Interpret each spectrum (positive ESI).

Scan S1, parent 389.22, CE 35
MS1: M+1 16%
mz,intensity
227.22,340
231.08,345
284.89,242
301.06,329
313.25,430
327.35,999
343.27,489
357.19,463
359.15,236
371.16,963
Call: Ion formula probably C19H33O8+. This spectrum alone may not be enough to confirm it. RT = 2441 s

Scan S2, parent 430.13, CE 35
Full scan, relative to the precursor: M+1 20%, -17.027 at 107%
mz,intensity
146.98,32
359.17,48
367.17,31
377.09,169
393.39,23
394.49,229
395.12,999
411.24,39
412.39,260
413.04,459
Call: Ion formula probably C18H24NO11+. This spectrum alone may not be enough to confirm it. RT = 2474 s

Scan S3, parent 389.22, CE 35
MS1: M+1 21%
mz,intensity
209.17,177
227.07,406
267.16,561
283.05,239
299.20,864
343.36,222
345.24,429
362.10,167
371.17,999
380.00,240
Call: Ion formula probably C19H33O8+. This spectrum alone may not be enough to confirm it. RT = 2478 s

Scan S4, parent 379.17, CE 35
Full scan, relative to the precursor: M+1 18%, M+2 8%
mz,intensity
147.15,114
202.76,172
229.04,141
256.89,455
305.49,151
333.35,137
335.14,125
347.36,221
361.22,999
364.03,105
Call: Composition C15H32KO8+; not identified further. Another ion of the same compound would help confirm this. RT = 2489 s

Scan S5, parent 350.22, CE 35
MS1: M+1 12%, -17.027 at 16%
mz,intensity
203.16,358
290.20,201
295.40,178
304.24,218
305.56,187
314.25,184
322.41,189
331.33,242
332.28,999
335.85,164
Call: Ion formula probably C16H32NO7+. This spectrum alone may not be enough to confirm it. RT = 2534 s

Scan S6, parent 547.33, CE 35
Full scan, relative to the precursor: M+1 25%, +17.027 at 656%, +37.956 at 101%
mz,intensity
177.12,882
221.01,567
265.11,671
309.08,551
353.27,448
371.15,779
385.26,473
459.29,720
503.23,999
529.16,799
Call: Ion formula probably C24H51O13+. Another ion of the same compound would help confirm this. RT = 2536 s

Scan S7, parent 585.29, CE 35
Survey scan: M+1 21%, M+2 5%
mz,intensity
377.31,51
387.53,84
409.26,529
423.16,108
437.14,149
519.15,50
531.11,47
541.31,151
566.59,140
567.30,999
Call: Ion formula probably C24H50KO13+. Another ion of the same compound would help confirm this. RT = 2536 s

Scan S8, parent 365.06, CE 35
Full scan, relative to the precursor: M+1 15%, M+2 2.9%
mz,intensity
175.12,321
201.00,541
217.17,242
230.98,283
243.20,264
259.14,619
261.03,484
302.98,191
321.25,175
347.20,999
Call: Composition C15H18KO8+; not identified further. Another ion of the same compound would help confirm this. RT = 2550 s

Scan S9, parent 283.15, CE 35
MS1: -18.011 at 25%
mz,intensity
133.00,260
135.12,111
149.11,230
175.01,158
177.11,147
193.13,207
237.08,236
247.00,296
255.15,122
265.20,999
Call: Ion formula probably C15H23O5+. This spectrum alone may not be enough to confirm it. RT = 2593 s

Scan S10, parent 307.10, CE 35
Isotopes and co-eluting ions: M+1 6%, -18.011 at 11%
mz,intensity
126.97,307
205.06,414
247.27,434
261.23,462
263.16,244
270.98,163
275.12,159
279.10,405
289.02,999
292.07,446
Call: Ion formula probably C12H19O9+. This spectrum alone may not be enough to confirm it. RT = 2622 s

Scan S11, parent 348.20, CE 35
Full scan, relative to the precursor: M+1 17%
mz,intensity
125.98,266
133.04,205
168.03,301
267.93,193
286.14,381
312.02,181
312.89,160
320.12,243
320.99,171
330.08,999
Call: Ion formula probably C16H30NO7+. This spectrum alone may not be enough to confirm it. RT = 2638 s

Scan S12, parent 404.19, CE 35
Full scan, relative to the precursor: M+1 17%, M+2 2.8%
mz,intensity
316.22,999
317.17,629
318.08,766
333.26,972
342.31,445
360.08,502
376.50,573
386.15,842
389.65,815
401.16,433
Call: Ion formula probably C18H30NO9+. This spectrum alone may not be enough to confirm it. RT = 2668 s

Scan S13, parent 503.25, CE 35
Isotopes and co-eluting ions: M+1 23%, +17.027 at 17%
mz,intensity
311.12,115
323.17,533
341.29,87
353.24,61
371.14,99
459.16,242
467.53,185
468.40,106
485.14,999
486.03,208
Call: Ion formula probably C24H39O11+. This spectrum alone may not be enough to confirm it. RT = 2671 s

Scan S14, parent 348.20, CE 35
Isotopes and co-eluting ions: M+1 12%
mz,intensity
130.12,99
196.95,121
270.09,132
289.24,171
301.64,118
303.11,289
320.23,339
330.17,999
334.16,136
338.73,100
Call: Ion formula probably C16H30NO7+. This spectrum alone may not be enough to confirm it. RT = 2719 s

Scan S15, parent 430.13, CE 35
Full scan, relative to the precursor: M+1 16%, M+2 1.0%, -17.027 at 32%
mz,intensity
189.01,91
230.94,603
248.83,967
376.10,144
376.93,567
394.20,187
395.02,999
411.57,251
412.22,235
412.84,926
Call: Ion formula probably C18H24NO11+. This spectrum alone may not be enough to confirm it. RT = 2730 s

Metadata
Listed for the study as a whole: Petroselinum crispum, blank sample
Instrument: LTQ-FT (Thermo Fisher Scientific)
Run details: cultivar: Paramount; treatment: greenhouse grown, 15N labeled; organism: Petroselinum crispum; tissue: shoot
Dataset: LC-MS analysis of parsley
Accession: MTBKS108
